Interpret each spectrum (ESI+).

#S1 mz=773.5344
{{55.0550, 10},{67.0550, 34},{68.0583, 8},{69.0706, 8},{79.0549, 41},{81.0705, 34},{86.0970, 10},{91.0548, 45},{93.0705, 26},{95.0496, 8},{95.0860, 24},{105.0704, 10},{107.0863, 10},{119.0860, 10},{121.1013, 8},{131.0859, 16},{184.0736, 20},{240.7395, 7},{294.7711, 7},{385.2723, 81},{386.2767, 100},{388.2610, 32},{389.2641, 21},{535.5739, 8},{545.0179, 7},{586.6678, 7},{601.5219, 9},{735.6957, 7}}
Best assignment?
Low-mass fragments fit 131.0859 C10H11+, 121.1013 C9H13+, 119.0860 C9H11+, 107.0863 C8H11+, 105.0704 C8H9+, 95.0860 C7H11+, 95.0496 C6H7O+, 93.0705 C7H9+, 91.0548 C7H7+, 86.0970 C5H12N+, 81.0705 C6H9+, 79.0549 C6H7+, 69.0706 C5H9+, 67.0550 C5H7+, 55.0550 C4H7+. Elutes at 6.3 min. Energy setting: 40.

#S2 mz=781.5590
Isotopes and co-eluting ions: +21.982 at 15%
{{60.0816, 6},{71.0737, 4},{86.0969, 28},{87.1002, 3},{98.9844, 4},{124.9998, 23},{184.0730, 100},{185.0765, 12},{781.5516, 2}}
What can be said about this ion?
Best ion formula, uncertain: C44H79NO8P+. The selected precursor is its M+1 isotope peak. (p = 0.60). Elutes at 6.0 min. Energy setting: 40.

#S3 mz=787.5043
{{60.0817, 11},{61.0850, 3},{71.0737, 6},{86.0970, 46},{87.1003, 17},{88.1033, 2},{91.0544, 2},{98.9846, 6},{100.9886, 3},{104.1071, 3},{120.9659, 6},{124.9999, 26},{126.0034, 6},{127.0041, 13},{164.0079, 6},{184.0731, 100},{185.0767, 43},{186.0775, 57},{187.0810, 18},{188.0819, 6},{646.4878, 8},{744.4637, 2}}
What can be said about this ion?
Best ion formula, uncertain: C43H74NNaO8P+. The selected precursor is its M+1 isotope peak. (p = 0.78) The spectrum may be mixed. Elutes at 6.8 min. Energy setting: 40.

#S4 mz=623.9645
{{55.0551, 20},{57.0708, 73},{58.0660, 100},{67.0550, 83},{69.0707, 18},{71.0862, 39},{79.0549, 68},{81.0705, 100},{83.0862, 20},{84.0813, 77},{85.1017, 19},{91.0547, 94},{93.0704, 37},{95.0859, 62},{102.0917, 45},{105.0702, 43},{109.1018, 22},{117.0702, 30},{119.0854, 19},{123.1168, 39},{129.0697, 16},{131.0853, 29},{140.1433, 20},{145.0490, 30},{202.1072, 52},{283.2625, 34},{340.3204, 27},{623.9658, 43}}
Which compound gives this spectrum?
Low-mass fragments fit 140.1433 C9H18N+, 131.0853 C10H11+, 129.0697 C10H9+, 123.1168 C9H15+, 119.0854 C9H11+, 117.0702 C9H9+, 109.1018 C8H13+, 105.0702 C8H9+, 95.0859 C7H11+, 93.0704 C7H9+, 91.0547 C7H7+, 85.1017 C6H13+, 84.0813 C5H10N+, 83.0862 C6H11+, 81.0705 C6H9+, 79.0549 C6H7+, 71.0862 C5H11+, 69.0707 C5H9+, 67.0550 C5H7+, 58.0660 C3H8N+, 57.0708 C4H9+, 55.0551 C4H7+. The spectrum may be mixed. Elutes at 4.8 min. Energy setting: 40.

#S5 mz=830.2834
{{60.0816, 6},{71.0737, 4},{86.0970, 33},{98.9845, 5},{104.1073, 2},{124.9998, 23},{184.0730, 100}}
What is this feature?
Low-mass fragments fit 86.0970 C5H12N+, 60.0816 C3H10N+. The spectrum may be mixed. Elutes at 5.3 min. Energy setting: 40.

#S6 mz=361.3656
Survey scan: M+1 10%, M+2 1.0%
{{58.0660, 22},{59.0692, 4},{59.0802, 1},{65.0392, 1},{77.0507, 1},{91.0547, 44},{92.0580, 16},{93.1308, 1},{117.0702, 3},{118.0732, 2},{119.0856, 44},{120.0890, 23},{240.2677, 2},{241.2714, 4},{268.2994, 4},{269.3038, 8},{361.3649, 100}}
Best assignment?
Ion C25H46N+, likely [M]+ of C25H46N; structure open. Class: Benzene and substituted derivatives. The selected precursor is its M+1 isotope peak. (p = 0.90). Elutes at 3.4 min. Energy setting: 40.

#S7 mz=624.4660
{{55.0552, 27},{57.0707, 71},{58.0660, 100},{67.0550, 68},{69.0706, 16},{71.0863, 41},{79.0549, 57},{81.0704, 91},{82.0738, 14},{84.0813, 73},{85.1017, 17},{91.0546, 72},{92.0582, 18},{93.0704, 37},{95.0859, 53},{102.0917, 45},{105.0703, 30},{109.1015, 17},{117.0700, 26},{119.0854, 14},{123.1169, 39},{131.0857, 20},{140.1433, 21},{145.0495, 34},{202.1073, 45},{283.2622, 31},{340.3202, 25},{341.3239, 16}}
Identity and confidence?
Low-mass fragments fit 140.1433 C9H18N+, 131.0857 C10H11+, 123.1169 C9H15+, 119.0854 C9H11+, 117.0700 C9H9+, 109.1015 C8H13+, 105.0703 C8H9+, 95.0859 C7H11+, 93.0704 C7H9+, 91.0546 C7H7+, 85.1017 C6H13+, 84.0813 C5H10N+, 81.0704 C6H9+, 79.0549 C6H7+, 71.0863 C5H11+, 69.0706 C5H9+, 67.0550 C5H7+, 58.0660 C3H8N+, 57.0707 C4H9+, 55.0552 C4H7+. Ranked ion formulas (unconfirmed): C32H66NO10+ (96% of fragment height). The spectrum may be mixed. Elutes at 4.8 min. Energy setting: 40.

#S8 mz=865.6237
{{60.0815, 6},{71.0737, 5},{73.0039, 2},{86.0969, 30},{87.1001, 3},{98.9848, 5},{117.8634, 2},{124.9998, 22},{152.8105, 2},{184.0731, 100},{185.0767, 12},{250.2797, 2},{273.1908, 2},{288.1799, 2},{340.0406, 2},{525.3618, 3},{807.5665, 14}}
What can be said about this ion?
Low-mass fragments fit 86.0969 C5H12N+, 60.0815 C3H10N+. Elutes at 6.4 min. Energy setting: 40.

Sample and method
Species: Mus musculus
Instrument: Thermo Q Exactive Plus Orbitrap
Sample: treatment: sham surgery (control); material: heart; time: 3 days post-surgery; genotype: Fgf21 floxed control (wild type); method: positive ion mode, reversed phase C18; chromatography: Reversed phase; ACQUITY UPLC CSH C18 (100 x 2.1mm,1.7um)
Project: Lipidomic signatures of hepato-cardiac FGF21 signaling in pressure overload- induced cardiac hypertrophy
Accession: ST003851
